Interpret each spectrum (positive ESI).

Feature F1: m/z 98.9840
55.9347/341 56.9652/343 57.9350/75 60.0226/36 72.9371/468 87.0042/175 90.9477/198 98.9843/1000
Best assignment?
Reads as inorganic or metal-containing ion. Eluted at 114 s.

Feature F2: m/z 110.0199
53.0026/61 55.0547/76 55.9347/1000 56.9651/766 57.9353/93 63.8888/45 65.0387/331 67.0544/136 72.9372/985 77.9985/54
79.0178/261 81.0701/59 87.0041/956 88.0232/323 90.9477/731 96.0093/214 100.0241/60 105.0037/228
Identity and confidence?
Reads as inorganic or metal-containing ion. Eluted at 115 s.

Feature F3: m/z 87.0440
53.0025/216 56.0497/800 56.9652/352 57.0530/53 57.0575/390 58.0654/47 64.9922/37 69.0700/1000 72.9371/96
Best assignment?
Tentative composition C4H7O2+. This spectrum alone may not be enough to confirm it. Some main peaks are unassigned, so the spectrum may be mixed. Eluted at 115 s.

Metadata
Source: Homo sapiens
Instrument: Q Exactive
Clinical group: first episode psychosis
Material: plasma
Project: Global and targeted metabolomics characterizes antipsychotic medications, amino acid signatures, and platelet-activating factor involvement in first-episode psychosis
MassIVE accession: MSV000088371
